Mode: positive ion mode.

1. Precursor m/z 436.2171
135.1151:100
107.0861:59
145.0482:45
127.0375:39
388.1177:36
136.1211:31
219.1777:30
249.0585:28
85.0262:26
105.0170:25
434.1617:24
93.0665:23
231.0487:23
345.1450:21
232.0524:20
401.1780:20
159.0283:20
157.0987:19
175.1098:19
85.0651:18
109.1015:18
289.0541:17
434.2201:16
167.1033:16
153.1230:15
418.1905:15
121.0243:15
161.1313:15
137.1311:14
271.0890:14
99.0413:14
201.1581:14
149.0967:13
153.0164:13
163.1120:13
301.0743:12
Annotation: The ion is C19H34NO10+. This scan alone may not settle the call. Eluted at 163 s.

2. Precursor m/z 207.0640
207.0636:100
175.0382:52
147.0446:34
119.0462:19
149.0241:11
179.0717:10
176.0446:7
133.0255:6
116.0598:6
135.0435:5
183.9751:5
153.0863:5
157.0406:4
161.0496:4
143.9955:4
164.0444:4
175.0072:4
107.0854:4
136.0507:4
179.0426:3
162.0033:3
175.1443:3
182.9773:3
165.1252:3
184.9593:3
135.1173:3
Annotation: Precursor loses CH4O to 175.0382. The ion is C11H11O4+. This scan alone may not settle the call. Eluted at 168 s.

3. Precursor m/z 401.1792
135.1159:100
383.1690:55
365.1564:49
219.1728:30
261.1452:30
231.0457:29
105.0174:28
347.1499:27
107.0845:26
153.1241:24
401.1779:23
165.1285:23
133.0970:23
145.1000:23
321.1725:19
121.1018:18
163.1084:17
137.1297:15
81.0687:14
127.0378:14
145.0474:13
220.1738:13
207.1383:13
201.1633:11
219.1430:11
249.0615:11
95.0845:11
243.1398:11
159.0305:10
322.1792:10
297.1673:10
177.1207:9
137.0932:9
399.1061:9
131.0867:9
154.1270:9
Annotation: Precursor loses H2O to 383.1690, 2 H2O to 365.1564. Ion formula probably C19H29O9+. This scan alone may not settle the call. Eluted at 163 s.

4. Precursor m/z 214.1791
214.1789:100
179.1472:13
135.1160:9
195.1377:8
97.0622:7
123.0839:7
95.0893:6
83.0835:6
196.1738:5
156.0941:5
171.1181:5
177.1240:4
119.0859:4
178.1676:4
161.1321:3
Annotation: The ion is C12H24NO2+. Eluted at 166 s.

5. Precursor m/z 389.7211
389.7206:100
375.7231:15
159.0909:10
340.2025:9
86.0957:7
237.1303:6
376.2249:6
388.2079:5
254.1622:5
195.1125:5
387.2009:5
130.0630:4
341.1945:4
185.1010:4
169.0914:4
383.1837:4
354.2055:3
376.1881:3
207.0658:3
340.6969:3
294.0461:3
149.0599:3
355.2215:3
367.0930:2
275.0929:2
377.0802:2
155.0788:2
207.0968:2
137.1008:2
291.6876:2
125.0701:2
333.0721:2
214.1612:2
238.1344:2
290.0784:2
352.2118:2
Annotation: Small ions: 159.0909 C10H11N2+, 125.0701 C6H9N2O+, 86.0957 C5H12N+. Possible markers: 159.0909 (tryptophan immonium), 86.0957 (leucine or isoleucine immonium). Formula: undetermined. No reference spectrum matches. Eluted at 179 s.

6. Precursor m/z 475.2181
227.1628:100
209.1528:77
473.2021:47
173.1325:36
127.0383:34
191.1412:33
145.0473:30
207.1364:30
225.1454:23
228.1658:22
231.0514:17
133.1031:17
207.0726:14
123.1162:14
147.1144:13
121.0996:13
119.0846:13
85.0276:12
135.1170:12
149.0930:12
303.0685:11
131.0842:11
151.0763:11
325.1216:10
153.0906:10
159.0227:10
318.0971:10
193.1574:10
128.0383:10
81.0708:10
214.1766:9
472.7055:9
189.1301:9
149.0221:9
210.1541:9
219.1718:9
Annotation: Small ions: 131.0842 C10H11+, 127.0383 C6H7O3+, 123.1162 C9H15+, 121.0996 C9H13+, 119.0846 C9H11+, 85.0276 C4H5O2+. Formula: undetermined. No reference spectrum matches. Eluted at 164 s.

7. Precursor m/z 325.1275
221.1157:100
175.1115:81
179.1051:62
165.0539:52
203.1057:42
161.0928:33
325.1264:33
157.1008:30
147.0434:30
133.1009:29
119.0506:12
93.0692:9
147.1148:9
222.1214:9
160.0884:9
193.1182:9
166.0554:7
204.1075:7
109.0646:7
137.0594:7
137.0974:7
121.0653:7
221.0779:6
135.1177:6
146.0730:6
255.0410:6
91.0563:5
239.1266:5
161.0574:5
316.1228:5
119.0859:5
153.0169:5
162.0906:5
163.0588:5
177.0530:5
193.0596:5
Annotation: C16H21O7+; most likely C16H20O7 as [M+H]+. No structure assigned. (p = 0.82). Eluted at 169 s.

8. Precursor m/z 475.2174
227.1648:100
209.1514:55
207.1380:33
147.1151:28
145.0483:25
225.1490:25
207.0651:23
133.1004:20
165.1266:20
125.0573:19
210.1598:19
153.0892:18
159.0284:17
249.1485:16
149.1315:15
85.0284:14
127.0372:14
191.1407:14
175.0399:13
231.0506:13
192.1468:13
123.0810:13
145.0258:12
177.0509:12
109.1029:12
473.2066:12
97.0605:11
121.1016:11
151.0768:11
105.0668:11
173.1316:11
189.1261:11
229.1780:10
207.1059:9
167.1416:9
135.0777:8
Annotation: Small ions: 173.1316 C13H17+, 167.1416 C11H19O+, 165.1266 C11H17O+, 149.1315 C11H17+, 147.1151 C11H15+, 133.1004 C10H13+, 85.0284 C4H5O2+. Formula: undetermined. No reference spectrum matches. Eluted at 170 s.

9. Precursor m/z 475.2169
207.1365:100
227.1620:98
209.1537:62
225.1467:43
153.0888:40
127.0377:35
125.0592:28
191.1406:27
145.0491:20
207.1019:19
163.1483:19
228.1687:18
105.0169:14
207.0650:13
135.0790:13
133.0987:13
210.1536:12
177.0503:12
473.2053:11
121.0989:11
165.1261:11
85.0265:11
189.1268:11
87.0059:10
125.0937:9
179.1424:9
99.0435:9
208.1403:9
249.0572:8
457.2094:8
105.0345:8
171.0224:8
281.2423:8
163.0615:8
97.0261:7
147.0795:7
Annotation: C22H35O11+; most likely C22H34O11 as [M+H]+. No structure assigned. (p = 0.78). Eluted at 171 s.

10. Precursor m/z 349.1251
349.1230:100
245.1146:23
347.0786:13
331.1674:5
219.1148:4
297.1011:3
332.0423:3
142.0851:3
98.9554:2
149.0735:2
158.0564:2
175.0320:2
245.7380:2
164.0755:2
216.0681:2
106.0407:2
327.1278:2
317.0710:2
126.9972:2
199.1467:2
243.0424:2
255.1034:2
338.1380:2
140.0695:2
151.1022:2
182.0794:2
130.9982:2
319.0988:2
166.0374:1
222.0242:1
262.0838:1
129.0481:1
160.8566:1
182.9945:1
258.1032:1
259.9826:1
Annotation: Small ions: 142.0851 C7H12NO2+, 140.0695 C7H10NO2+. Formula: undetermined. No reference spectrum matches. Eluted at 176 s.

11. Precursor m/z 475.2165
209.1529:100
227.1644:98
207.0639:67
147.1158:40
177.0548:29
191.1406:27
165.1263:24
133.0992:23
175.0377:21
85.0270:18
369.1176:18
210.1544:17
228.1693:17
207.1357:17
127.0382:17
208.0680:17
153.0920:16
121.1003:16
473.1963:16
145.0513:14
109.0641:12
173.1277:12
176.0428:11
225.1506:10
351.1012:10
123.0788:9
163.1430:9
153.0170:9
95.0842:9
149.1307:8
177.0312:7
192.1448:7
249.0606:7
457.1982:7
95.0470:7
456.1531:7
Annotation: C22H35O11+; most likely C22H34O11 as [M+H]+. No structure assigned. (p = 0.86). Eluted at 169 s.

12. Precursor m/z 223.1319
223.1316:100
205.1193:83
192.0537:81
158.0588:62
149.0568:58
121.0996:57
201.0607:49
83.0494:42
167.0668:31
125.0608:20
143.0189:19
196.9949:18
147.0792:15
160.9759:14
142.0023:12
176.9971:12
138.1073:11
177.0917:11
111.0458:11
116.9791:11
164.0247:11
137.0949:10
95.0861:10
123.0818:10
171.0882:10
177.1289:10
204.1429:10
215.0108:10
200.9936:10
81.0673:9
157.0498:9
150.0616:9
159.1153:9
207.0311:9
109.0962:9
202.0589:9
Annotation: Precursor loses CH2O2 + H2O to 159.1153. Ion formula probably C13H19O3+. Much of the strong signal is not assigned to this ion. Eluted at 176 s.

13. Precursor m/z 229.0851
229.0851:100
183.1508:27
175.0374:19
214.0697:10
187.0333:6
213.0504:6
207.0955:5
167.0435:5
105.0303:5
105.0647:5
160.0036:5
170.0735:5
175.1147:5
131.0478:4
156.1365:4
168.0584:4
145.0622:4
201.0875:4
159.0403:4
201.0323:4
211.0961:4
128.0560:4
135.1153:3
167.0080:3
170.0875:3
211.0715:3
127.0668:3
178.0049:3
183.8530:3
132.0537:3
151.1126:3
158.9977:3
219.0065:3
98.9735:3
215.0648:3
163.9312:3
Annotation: Ion formula probably C14H13O3+. Eluted at 170 s.

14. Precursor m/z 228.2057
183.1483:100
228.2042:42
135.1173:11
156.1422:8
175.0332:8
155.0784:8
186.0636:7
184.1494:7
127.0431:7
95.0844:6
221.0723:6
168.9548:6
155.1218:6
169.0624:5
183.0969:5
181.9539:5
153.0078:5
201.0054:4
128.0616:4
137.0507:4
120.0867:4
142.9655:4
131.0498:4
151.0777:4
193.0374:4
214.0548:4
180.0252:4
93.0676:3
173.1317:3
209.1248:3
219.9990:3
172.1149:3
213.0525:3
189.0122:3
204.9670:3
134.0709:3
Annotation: Precursor loses C2H7N to 183.1483. Small ions: 95.0844 C7H11+. Formula: undetermined. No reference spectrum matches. Eluted at 172 s.

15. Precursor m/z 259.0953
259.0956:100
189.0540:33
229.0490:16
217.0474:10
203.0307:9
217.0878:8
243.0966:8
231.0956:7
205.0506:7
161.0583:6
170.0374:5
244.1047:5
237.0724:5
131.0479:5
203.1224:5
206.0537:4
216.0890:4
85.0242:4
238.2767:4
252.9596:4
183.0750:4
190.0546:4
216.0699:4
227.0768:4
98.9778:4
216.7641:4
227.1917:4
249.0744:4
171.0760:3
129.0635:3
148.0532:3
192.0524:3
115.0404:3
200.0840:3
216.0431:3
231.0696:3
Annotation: Precursor loses C3H6 to 217.0474. The ion is C15H15O4+. Eluted at 175 s.

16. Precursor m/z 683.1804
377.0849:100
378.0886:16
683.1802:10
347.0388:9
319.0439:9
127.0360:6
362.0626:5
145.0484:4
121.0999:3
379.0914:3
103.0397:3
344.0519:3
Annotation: C30H35O18+; most likely C30H34O18 as [M+H]+. No structure assigned. This scan alone may not settle the call. (p = 0.74). Eluted at 178 s.

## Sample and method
Organism or sample type: Citrus sinensis
Acquired on: maXis 4G
Preparation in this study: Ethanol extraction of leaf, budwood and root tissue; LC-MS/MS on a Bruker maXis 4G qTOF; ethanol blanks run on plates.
Setting: orchard grove
Material: Roots
Genotype: rootstock Sour Orange
Extract: ethanol
Disease rating: 2
Strain: Parson Brown scion
Health: Survivor
Dataset: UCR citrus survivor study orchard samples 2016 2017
